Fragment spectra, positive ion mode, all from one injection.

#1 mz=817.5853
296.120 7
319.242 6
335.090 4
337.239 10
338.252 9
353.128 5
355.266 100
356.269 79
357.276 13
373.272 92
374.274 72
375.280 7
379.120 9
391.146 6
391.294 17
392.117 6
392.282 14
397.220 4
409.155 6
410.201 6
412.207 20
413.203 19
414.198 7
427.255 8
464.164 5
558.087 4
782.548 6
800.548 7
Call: The ion is C48H81O10+. tR 815 s.

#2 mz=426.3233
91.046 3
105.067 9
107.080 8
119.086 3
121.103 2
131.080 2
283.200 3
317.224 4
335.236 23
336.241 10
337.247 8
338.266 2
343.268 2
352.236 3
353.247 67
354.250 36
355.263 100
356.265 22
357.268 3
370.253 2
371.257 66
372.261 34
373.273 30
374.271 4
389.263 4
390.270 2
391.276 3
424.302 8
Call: [M+NH4]+ of C24H40O5; a weak lead is cholic acid, CC(CCC(=O)O)C1CCC2C3C(O)CC4CC(O)CCC4(C)C3CC(O)C12C or something close to it. Some main peaks are unassigned, so the spectrum may be mixed. tR 815 s.

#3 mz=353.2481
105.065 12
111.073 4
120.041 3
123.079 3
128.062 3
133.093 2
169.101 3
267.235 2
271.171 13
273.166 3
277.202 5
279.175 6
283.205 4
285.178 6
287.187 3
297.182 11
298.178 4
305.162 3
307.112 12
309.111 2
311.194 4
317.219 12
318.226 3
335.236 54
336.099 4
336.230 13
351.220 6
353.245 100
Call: Tentative composition C24H33O2+. tR 819 s.
Possible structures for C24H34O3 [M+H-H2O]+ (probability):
- 3-oxochola-4,6-dien-24-oate, CC(CCC(=O)O)C1CCC2C3C=CC4=CC(=O)CCC4(C)C3CCC12C: 0.25
- none of these: 0.75
Annotated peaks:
- 353.245 C24H33O2+ (precursor)
- 335.236 C24H31O+
- 283.205 C20H27O+
- 279.175 C20H23O+
- 271.171 C18H23O2+
- 169.101 C13H13+

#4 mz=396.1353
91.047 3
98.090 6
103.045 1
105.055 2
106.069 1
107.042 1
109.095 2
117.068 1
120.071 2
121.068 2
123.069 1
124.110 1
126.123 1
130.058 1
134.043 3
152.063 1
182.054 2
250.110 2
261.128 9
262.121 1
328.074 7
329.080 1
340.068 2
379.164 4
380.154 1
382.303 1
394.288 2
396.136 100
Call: Mass differences fit C5H8 to 328.074. Low-mass fragments fit 105.055 C4H9O3+. tR 823 s.

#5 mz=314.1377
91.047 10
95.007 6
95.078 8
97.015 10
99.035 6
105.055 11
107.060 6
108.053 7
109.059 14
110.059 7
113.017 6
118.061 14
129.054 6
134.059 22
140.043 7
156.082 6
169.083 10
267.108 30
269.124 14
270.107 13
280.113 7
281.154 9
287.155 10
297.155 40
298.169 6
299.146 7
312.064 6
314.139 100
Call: Low-mass fragments fit 156.082 C11H10N+, 105.055 C4H9O3+. tR 826 s.

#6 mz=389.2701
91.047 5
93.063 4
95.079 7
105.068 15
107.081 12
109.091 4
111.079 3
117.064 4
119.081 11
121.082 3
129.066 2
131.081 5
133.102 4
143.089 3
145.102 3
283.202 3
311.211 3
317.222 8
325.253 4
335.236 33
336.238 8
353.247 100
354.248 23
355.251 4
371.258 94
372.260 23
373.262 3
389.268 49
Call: C24H37O4+; most likely C24H36O4 as [M+H]+. No structure assigned. Class: Steroids and steroid derivatives. tR 828 s.
Annotated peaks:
- 389.268 C24H37O4+ (precursor)
- 371.258 C24H35O3+
- 353.247 C24H33O2+
- 335.236 C24H31O+
- 325.253 C23H33O+

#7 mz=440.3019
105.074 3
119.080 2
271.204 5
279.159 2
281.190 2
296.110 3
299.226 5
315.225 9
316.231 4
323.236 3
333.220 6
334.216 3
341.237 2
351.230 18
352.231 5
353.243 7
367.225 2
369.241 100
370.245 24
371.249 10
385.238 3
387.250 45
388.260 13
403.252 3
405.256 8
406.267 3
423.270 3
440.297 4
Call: C24H42NO6+; most likely C24H38O6 as [M+NH4]+. No structure assigned. tR 833 s.
Annotated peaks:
- 440.297 C24H42NO6+ (precursor)
- 388.260 C24H36O4+•
- 369.241 C24H33O3+
- 351.230 C24H31O2+

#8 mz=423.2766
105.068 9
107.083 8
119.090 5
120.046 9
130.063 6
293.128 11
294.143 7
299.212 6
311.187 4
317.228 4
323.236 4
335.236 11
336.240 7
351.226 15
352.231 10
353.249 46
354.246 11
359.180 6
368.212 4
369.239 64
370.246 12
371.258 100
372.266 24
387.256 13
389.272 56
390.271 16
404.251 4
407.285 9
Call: C24H39O6+; most likely C24H38O6 as [M+H]+. No structure assigned. tR 836 s.

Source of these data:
Listed for the study as a whole: Salinispora, Pseudomonas stutzeri, Pseudomonas plecoglossicida, Bacillus velezensis
Instrument: micrOTOF-Q II
Preparation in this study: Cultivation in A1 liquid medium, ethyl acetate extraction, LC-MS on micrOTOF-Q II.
Medium: A1 liquid medium
Material: culture extract
Extract: ethyl acetate
Project: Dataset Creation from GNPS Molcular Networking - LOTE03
